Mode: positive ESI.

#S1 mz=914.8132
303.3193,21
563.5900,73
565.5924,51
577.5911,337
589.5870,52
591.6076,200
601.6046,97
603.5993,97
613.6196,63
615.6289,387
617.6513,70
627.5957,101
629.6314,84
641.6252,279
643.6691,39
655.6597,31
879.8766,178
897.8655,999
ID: Best ion formula, uncertain: C58H108NO6+. RT 4324 s.

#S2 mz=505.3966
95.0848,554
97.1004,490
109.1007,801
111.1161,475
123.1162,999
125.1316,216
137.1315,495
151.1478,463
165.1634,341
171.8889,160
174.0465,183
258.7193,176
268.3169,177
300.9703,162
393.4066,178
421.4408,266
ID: Fragments with one fitting formula: 165.1634 C12H21+, 151.1478 C11H19+, 137.1315 C10H17+, 125.1316 C9H17+, 123.1162 C9H15+, 111.1161 C8H15+, 109.1007 C8H13+, 97.1004 C7H13+, 95.0848 C7H11+. Formula: undetermined. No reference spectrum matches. RT 4281 s.

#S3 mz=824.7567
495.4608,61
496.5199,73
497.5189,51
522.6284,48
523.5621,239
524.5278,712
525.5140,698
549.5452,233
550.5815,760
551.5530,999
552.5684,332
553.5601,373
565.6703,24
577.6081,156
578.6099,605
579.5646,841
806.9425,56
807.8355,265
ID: Best ion formula, uncertain: C51H100NO6+. What was isolated is the M+2 isotope of that ion. RT 4281 s.

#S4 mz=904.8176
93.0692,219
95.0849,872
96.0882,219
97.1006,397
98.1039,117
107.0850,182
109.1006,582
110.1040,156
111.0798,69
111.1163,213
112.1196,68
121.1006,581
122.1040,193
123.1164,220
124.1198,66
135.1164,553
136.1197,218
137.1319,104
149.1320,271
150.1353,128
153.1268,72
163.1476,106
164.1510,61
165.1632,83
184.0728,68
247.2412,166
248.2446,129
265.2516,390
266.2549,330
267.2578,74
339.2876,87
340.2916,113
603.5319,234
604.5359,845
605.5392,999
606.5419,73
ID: Fragments with one fitting formula: 165.1632 C12H21+, 163.1476 C12H19+, 153.1268 C10H17O+, 149.1320 C11H17+, 137.1319 C10H17+, 135.1164 C10H15+, 123.1164 C9H15+, 121.1006 C9H13+, 111.1163 C8H15+, 111.0798 C7H11O+, 109.1006 C8H13+, 107.0850 C8H11+, 97.1006 C7H13+, 95.0849 C7H11+, 93.0692 C7H9+. Formula: undetermined. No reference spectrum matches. RT 4324 s.

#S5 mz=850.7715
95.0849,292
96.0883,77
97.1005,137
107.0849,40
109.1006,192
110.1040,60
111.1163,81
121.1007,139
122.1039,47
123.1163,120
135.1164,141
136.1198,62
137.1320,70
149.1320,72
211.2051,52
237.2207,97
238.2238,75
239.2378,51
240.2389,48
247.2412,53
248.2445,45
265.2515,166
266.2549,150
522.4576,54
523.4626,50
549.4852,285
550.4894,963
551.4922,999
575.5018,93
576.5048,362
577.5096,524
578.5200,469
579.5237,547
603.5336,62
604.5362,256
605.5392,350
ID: Best ion formula, uncertain: C53H102NO6+. What was isolated is the M+2 isotope of that ion. RT 4280 s.

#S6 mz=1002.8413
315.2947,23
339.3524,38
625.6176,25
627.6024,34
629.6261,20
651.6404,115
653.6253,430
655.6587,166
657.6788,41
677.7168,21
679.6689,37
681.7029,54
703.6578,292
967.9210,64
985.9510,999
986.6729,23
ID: Best ion formula, uncertain: C65H112NO6+. RT 4299 s.

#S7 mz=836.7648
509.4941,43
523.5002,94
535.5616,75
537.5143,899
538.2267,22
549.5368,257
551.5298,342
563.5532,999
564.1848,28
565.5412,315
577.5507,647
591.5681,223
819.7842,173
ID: Best ion formula, uncertain: C52H102NO6+. RT 4303 s.

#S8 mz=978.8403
91.0534,121 [C7H7+]
93.0692,144 [C7H9+]
95.0849,348 [C7H11+]
97.1003,112 [C7H13+]
105.0694,107 [C8H9+]
107.0849,140 [C8H11+]
109.1006,247 [C8H13+]
119.0846,110 [C9H11+]
121.1005,248 [C9H13+]
123.1163,125 [C9H15+]
131.0847,118 [C10H11+]
133.1008,190 [C10H13+]
135.1162,197 [C10H15+]
145.1009,91 [C11H13+]
147.1165,74 [C11H15+]
149.1322,86 [C11H17+]
159.1166,89 [C12H15+]
161.1318,64 [C12H17+]
163.1476,67 [C12H19+]
175.1477,105 [C13H19+]
203.1785,122 [C15H23+]
265.2521,108 [C18H33O+]
297.2568,64 [C22H33+]
315.2684,98
370.4026,67 [C24H52NO+]
603.5314,95 [C39H71O4+]
608.6685,592 [C41H86NO+]
609.6708,999
627.5391,112
629.5485,434 [C41H73O4+]
631.5617,106 [C41H75O4+]
651.5307,85 [C43H71O4+]
653.5482,232 [C43H73O4+]
655.5670,129
679.5647,440 [C45H75O4+]
681.5859,85
ID: Best ion formula, uncertain: C63H112NO6+. Likely class: Glycerolipids. RT 4316 s.

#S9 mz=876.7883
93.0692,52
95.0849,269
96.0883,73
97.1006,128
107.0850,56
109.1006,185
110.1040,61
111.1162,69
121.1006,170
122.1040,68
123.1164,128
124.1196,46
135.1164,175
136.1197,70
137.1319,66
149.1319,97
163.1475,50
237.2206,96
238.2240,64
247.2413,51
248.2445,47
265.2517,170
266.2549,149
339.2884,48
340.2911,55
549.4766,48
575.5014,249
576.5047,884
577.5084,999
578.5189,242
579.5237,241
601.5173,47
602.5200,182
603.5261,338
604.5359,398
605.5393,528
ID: Fragments with one fitting formula: 149.1319 C11H17+, 137.1319 C10H17+, 135.1164 C10H15+, 123.1164 C9H15+, 121.1006 C9H13+, 111.1162 C8H15+, 109.1006 C8H13+, 107.0850 C8H11+, 97.1006 C7H13+, 95.0849 C7H11+, 93.0692 C7H9+. Formula: undetermined. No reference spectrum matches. RT 4284 s.

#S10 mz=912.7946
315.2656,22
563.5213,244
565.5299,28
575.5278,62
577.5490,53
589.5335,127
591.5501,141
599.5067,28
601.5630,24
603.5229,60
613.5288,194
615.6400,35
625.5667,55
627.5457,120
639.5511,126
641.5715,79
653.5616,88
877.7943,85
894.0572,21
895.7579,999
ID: Best ion formula, uncertain: C58H106NO6+. RT 4290 s.

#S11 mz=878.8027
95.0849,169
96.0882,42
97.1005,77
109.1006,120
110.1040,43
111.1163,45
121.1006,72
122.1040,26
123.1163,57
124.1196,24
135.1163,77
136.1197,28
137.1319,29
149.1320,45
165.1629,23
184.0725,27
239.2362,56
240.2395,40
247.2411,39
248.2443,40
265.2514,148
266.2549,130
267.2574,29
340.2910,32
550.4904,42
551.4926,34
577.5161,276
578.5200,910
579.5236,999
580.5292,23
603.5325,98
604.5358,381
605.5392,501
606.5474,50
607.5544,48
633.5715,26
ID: Fragments with one fitting formula: 135.1163 C10H15+, 123.1163 C9H15+, 121.1006 C9H13+, 109.1006 C8H13+, 97.1005 C7H13+, 95.0849 C7H11+. Formula: undetermined. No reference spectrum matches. RT 4321 s.

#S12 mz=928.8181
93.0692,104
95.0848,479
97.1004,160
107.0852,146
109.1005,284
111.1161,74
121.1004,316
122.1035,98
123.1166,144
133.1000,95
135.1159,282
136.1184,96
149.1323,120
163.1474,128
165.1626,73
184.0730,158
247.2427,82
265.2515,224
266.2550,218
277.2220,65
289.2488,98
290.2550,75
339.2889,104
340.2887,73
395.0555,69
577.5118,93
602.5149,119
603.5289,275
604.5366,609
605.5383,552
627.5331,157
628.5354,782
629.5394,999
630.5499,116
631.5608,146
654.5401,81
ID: Best ion formula, uncertain: C59H108NO6+. What was isolated is the M+2 isotope of that ion. RT 4302 s.

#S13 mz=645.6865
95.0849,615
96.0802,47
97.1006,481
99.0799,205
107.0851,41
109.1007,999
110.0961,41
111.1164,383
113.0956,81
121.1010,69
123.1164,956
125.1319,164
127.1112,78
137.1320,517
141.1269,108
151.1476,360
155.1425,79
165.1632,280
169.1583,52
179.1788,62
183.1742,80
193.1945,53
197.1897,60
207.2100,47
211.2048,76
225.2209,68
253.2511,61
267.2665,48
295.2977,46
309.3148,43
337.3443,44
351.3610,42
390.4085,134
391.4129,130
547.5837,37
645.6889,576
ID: Ranked ion formulas (unconfirmed): C45H89O+ (score 0.73, explains 93%). Top candidate: [M+H]+ of C45H88O. If C45H89O+: fragment formulas: 351.3610 C24H47O+, 337.3443 C23H45O+, 309.3148 C21H41O+, 295.2977 C20H39O+, 267.2665 C18H35O+, 253.2511 C17H33O+, 225.2209 C15H29O+, 211.2048 C14H27O+, 207.2100 C15H27+, 197.1897 C13H25O+, 193.1945 C14H25+, 183.1742 C12H23O+, 179.1788 C13H23+, 169.1583 C11H21O+, 165.1632 C12H21+, 155.1425 C10H19O+, 151.1476 C11H19+, 141.1269 C9H17O+, 137.1320 C10H17+, 127.1112 C8H15O+, 125.1319 C9H17+, 123.1164 C9H15+, 121.1010 C9H13+, 113.0956 C7H13O+, 111.1164 C8H15+, 109.1007 C8H13+, 107.0851 C8H11+, 99.0799 C6H11O+, 97.1006 C7H13+, 95.0849 C7H11+. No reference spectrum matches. RT 4285 s.

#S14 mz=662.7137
95.0847,10
97.1003,11
109.1002,8
123.1162,9
284.2935,127 [C18H38NO+]
312.3235,11
322.3451,6
326.3408,13 [C21H44NO+]
338.3745,6
340.3559,290 [C22H46NO+]
350.3755,7
354.3711,8
356.3875,32 [C23H50NO+]
662.7145,999 [C45H92NO+ precursor]
ID: Best ion formula, uncertain: C45H92NO+. RT 4299 s.
Structure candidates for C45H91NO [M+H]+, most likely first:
  CCCCCCCCCCCCCCCCCCCCCCCNC(=O)CCCCCCCCCCCCCCCCCCCCC (in silico): 0.17
  other: 0.83

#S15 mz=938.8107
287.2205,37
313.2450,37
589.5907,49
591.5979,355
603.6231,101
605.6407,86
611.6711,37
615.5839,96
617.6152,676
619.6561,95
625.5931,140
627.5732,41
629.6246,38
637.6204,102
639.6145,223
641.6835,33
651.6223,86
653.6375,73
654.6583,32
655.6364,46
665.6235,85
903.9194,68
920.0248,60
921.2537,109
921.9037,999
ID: Best ion formula, uncertain: C60H108NO6+. RT 4309 s.

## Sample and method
Species: Homo sapiens
MS platform: LTQ Orbitrap Velos
This injection: time: 48 h; extract: MPLEx chloroform phase (lipids); treatment: icMERS-CoV infection; method: lipidomics, positive mode, HSS T3 column, LTQ Orbitrap Velos; material: primary human microvascular endothelial cells
Project: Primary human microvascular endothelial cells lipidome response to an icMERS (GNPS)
Tags: omics, lipidomics, MERS-CoV
